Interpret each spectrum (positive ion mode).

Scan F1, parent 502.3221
strong (>30%): 264.181 [C12H26NO5+] 502.322 [precursor]
medium (5-30%): 114.092 [C6H12NO+] 132.104 176.129 [C8H18NO3+] 202.144 [C10H20NO3+] 220.153 [C10H22NO4+] 265.187 308.205 [C14H30NO6+] 309.208 352.231 [C16H34NO7+]
weak (<5%): 158.117 [C8H16NO2+] 221.152 [C14H21O2+] 353.244 396.263 [C18H38NO8+]
Which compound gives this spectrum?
Ion formula probably C22H48NO11+. Confidence 0.63. tR 3.2 min.
Ranked candidates for C22H47NO11 [M+H]+: OCCOCCOCCOCCNCCOCCOCCOCCOCCOCCOCCO (0.09); OCCOCCOCCOCCOCCNCCOCCOCCOCCOCCOCCO (0.07); OCCOCCOCCOCCOCCN(CCO)CCOCCOCCOCCOCCO (in silico) (0.03); OCCOCCOCCOCCN(CCOCCOCCO)CCOCCOCCOCCO (in silico) (0.03); none of these (0.78)

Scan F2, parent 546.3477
strong (>30%): 264.180 [C12H26NO5+] 546.347 [precursor]
medium (5-30%): 114.092 [C6H12NO+] 176.125 220.152 [C10H22NO4+] 308.207 [C14H30NO6+] 309.206 352.233 [C16H34NO7+] 396.257 [C18H38NO8+]
weak (<5%): 115.097 158.117 [C8H16NO2+] 202.140 265.180 353.234
What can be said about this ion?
Likely formula C24H51NO12 ([M+H]+, ion C24H52NO12+). Confidence 0.72. tR 3.3 min.
Ranked candidates for C24H51NO12 [M+H]+: OCCOCCOCCOCCOCCOCCNCCOCCOCCOCCOCCOCCO (0.10); OCCOCCOCCOCCNCCOCCOCCOCCOCCOCCOCCOCCO (0.08); OCCOCCOCCOCCOCCNCCOCCOCCOCCOCCOCCOCCO (0.05); none of these (0.77)

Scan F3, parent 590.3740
strong (>30%): 590.372 [precursor]
medium (5-30%): 114.090 [C6H12NO+] 220.155 [C10H22NO4+] 264.181 [C12H26NO5+] 308.206 [C14H30NO6+] 352.233 [C16H34NO7+] 396.261 [C18H38NO8+] 440.277
weak (<5%): 265.181 [C16H25O3+] 397.257
Annotation?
Ion formula probably C26H56NO13+. Confidence 0.53. tR 3.4 min.
Ranked candidates for C26H55NO13 [M+H]+: OCCOCCOCCOCCOCCOCCNCCOCCOCCOCCOCCOCCOCCO (0.06); NCCOCCOCCOCCOCCOCCOCCOCCOCCOCCOCCOCCOCCO (0.05); none of these (0.89)

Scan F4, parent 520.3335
strong (>30%): 133.086 177.113
medium (5-30%): 131.071 [C6H11O3+] 134.091 175.099 178.113 221.139 [C10H21O5+] 265.167 283.171 [C19H23O2+] 309.189 415.249 [C18H39O10+] 503.305 [C22H47O12+] 504.301 [C21H46NO12+]
weak (<5%): 89.059 [C4H9O2+] 459.273 520.327 [precursor]
What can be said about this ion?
Likely undecaethylene glycol, OCCOCCOCCOCCOCCOCCOCCOCCOCCOCCOCCO (C22H46O12, [M+NH4]+). A better scan would help confirm this. Confidence 0.80. tR 3.6 min.
Ranked candidates for C22H46O12 [M+NH4]+: undecaethylene glycol, OCCOCCOCCOCCOCCOCCOCCOCCOCCOCCOCCO (0.80); none of these (0.20)

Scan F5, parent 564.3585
strong (>30%): 133.086 177.112
medium (5-30%): 89.062 175.098 [C8H15O4+] 178.114 221.137 [C10H21O5+] 265.167 283.175 [C12H27O7+] 293.147 327.197 503.300 [C22H47O12+] 547.330 [C24H51O13+] 548.329 [C23H50NO13+]
Annotation?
Likely dodecaethylene glycol, OCCOCCOCCOCCOCCOCCOCCOCCOCCOCCOCCOCCO (C24H50O13, [M+NH4]+). Likely class: Organooxygen compounds. Confidence 0.82. tR 3.8 min.
Ranked candidates for C24H50O13 [M+NH4]+: dodecaethylene glycol, OCCOCCOCCOCCOCCOCCOCCOCCOCCOCCOCCOCCO (0.82); none of these (0.18)

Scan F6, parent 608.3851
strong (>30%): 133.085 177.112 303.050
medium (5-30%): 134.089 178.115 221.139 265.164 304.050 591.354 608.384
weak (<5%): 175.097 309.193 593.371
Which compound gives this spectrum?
Ion formula probably C26H58NO14+. tR 3.9 min.

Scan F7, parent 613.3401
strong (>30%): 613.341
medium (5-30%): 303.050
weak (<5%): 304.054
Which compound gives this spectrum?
The ion is C26H54NaO14+. This ion alone may not settle the call. tR 3.9 min.

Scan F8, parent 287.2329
strong (>30%): 184.170 [C11H22NO+]
medium (5-30%): 127.112 [C8H15O+] 185.171
weak (<5%): 109.102 [C8H13+]
Which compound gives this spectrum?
Likely carboxymethyl-dimethyl-[3-(octanoylamino)propyl]azanium, CCCCCCCC(=O)NCCC[N+](C)(C)CC(=O)[O-] (C15H30N2O3, [M+H]+). Confidence 0.82. tR 4.3 min.
Ranked candidates for C15H30N2O3 [M+H]+: carboxymethyl-dimethyl-[3-(octanoylamino)propyl]azanium, CCCCCCCC(=O)NCCC[N+](C)(C)CC(=O)[O-] (0.82); none of these (0.18)

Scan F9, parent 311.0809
strong (>30%): 108.045 [C6H6NO+] 156.011 [C6H6NO2S+] 156.077 [C6H10N3O2+]
medium (5-30%): 127.051 [C5H7N2O2+] 141.053 154.061 [C6H8N3O2+] 155.069 157.080 173.059 218.024 [C6H8N3O4S+] 230.080 245.102 [C12H13N4O2+] 311.082 [precursor]
weak (<5%): 92.051 109.046 113.060 157.015 246.106
Annotation?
Likely Sulfadimethoxine, COc1cc(NS(=O)(=O)c2ccc(N)cc2)nc(OC)n1 (C12H14N4O4S, [M+H]+). Likely class: Benzene and substituted derivatives. Confidence 0.79. tR 4.6 min.
Ranked candidates for C12H14N4O4S [M+H]+: Sulfadimethoxine, COc1cc(NS(=O)(=O)c2ccc(N)cc2)nc(OC)n1 (0.79); sulphamoprine, COc1cc(OC)nc(NS(=O)(=O)c2ccc(N)cc2)n1 (0.09); Sulfadoxine, COc1ncnc(NS(=O)(=O)c2ccc(N)cc2)c1OC (0.05); none of these (0.07)

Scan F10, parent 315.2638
strong (>30%): 212.201 [C13H26NO+]
medium (5-30%): 155.142 [C10H19O+] 213.203
weak (<5%): 95.085 156.149 214.208
What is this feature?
[M+H]+ of C17H34N2O3; best candidate, uncertain: 2-[3-(decanoylamino)propyl-dimethylazaniumyl]acetate, CCCCCCCCCC(=O)NCCC[N+](C)(C)CC(=O)[O-]. Confidence 0.54. tR 5.3 min.
Ranked candidates for C17H34N2O3 [M+H]+: 2-[3-(decanoylamino)propyl-dimethylazaniumyl]acetate, CCCCCCCCCC(=O)NCCC[N+](C)(C)CC(=O)[O-] (0.54); none of these (0.46)

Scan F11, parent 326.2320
strong (>30%): 172.170 [C10H22NO+]
medium (5-30%): 114.127 [C7H16N+] 173.173 230.211 [C13H28NO2+]
weak (<5%): 130.122 248.221 269.100 288.253 306.265
Best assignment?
Ion formula probably C18H32NO4+. Confidence 0.71. tR 5.7 min.

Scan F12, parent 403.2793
strong (>30%): 226.216 [C14H28NO+] 270.242 [C16H32NO2+]
medium (5-30%): 158.152 204.083 227.219 271.245 284.219 [C16H30NO3+]
Annotation?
Ion formula probably C20H39N2O6+. Likely class: Carboxylic acids and derivatives. Confidence 0.67. tR 6.1 min.
Ranked candidates for C20H38N2O6 [M+H]+: CCCCCCCCCCCC(=O)N(CCO)CCN(CC(=O)O)CC(=O)O (0.28); CCCCCCCCCCCC(=O)NCCN(CCOCC(=O)O)CC(=O)O (0.10); none of these (0.62)

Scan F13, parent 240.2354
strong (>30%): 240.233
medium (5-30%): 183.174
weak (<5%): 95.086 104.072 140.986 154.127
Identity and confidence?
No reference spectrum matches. Formula: undetermined. By mass alone: 95.086 C7H11+. tR 6.1 min.

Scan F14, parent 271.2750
strong (>30%): 240.232 [C15H30NO+]
medium (5-30%): 183.173 [C12H23O+] 241.236 254.248 [C16H32NO+]
weak (<5%): 95.084 [C7H11+] 184.177 255.251 271.276 [precursor]
Which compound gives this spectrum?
Tentatively N-[3-(methylamino)propyl]dodecanamide, CCCCCCCCCCCC(=O)NCCCNC or a related isomer (C16H34N2O, [M+H]+). Confidence 0.65. tR 6.2 min.
Ranked candidates for C16H34N2O [M+H]+: N-[3-(methylamino)propyl]dodecanamide, CCCCCCCCCCCC(=O)NCCCNC (0.65); none of these (0.35)

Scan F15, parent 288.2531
strong (>30%): 227.200 [C14H27O2+]
medium (5-30%): 106.085 [C4H12NO2+] 115.052 135.045 228.203
weak (<5%): 288.255 [precursor]
What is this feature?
Tentatively Lauryl diethanolamide, CCCCCCCCCCCC(=O)N(CCO)CCO or a related isomer (C16H33NO3, [M+H]+). Likely class: Fatty Acyls. Confidence 0.56. tR 6.6 min.
Ranked candidates for C16H33NO3 [M+H]+: Lauryl diethanolamide, CCCCCCCCCCCC(=O)N(CCO)CCO (0.56); 2-(2-hydroxyethylamino)ethyl dodecanoate, CCCCCCCCCCCC(=O)OCCNCCO (0.07); none of these (0.37)

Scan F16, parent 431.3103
strong (>30%): 254.248 [C16H32NO+] 298.273 [C18H36NO2+] 312.253 [C18H34NO3+]
medium (5-30%): 255.251 256.253 299.276 300.282 313.255
weak (<5%): 133.065 160.064 221.112
Best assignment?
Likely formula C22H42N2O6 ([M+H]+, ion C22H43N2O6+). A better scan would help confirm this. Confidence 0.86. tR 6.7 min.
Ranked candidates for C22H42N2O6 [M+H]+: CCCCCCCCCCCCCC(=O)N(CCO)CCN(CC(=O)O)CC(=O)O (0.37); CCCCCCCCCCCCCCN(CCN(CC(=O)O)CC(=O)O)CC(=O)O (0.07); none of these (0.56)

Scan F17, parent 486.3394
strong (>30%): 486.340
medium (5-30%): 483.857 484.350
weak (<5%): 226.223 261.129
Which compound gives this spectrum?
The ion is C24H49NNaO7+. This ion alone may not settle the call. tR 7.1 min.

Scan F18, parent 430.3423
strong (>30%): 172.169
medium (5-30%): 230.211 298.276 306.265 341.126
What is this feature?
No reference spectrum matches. Ranked ion formulas (unconfirmed): C26H44N3O2+ (score 0.42, explains 89%). tR 7.2 min.

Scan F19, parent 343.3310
strong (>30%): 255.232 [C16H31O2+] 282.278 [C18H36NO+]
medium (5-30%): 256.237 283.284 326.302 [C20H40NO2+]
Best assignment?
Likely formula C20H42N2O2 ([M+H]+, ion C20H43N2O2+). Confidence 0.96. tR 7.6 min.
Ranked candidates for C20H42N2O2 [M+H]+: N-[2-(2-hydroxyethylamino)ethyl]hexadecanamide, CCCCCCCCCCCCCCCC(=O)NCCNCCO (0.30); CCCCCCCCCCCCCCCC(=O)N(CCN)CCO (in silico) (0.09); none of these (0.61)

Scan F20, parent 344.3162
strong (>30%): 255.232 [C16H31O2+]
medium (5-30%): 256.234 282.279 [C18H36NO+] 283.282
weak (<5%): 257.235 326.303 327.305 344.316 [precursor]
Which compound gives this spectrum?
Ion formula probably C20H42NO3+. Confidence 0.74. tR 7.6 min.

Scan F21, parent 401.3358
strong (>30%): 282.279 [C18H36NO+]
medium (5-30%): 283.283 284.278 399.179
weak (<5%): 270.246
Identity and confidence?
Tentatively CCCCCCCCCCCCCCCC(=O)NCCN(CCO)CC(=O)O or a related isomer (C22H44N2O4, [M+H]+). Confidence 0.54. tR 7.6 min.
Ranked candidates for C22H44N2O4 [M+H]+: CCCCCCCCCCCCCCCC(=O)NCCN(CCO)CC(=O)O (0.54); none of these (0.46)

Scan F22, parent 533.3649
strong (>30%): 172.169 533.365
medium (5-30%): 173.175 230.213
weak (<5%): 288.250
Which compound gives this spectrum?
The ion is C26H54NaO9+. This ion alone may not settle the call. tR 7.7 min.

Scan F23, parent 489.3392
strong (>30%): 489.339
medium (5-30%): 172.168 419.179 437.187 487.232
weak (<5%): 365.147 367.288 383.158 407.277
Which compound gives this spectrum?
Ion formula probably C24H50NaO8+. This ion alone may not settle the call. tR 7.7 min.

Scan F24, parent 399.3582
strong (>30%): 296.295 [C19H38NO+]
medium (5-30%): 297.298
weak (<5%): 239.236 298.300
Annotation?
[M+H]+ of C23H46N2O3; probably pendecamaine, CCCCCCCCCCCCCCCC(=O)NCCC[N+](C)(C)CC(=O)[O-] or a near isomer. Likely class: Carboxylic acids and derivatives. Confidence 0.80. tR 7.7 min.
Ranked candidates for C23H46N2O3 [M+H]+: pendecamaine, CCCCCCCCCCCCCCCC(=O)NCCC[N+](C)(C)CC(=O)[O-] (0.80); none of these (0.20)

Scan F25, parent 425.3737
strong (>30%): 322.310 [C21H40NO+]
medium (5-30%): 323.312
weak (<5%): 107.084 109.100 149.137 247.241 308.294 324.314
What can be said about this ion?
Tentatively CCCCCCCCC=CCCCCCCCC(=O)NCCC[N+](C)(C)CC(=O)[O-] or a related isomer (C25H48N2O3, [M+H]+). Confidence 0.69. tR 8.0 min.
Ranked candidates for C25H48N2O3 [M+H]+: CCCCCCCCC=CCCCCCCCC(=O)NCCC[N+](C)(C)CC(=O)[O-] (0.69); none of these (0.31)

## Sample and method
Organism listed for the study: Homo sapiens
Mass spectrometer: maXis
Material: child mattress dust
Health: asthma
Data set: Mattress Dust
Tags: asthma
MassIVE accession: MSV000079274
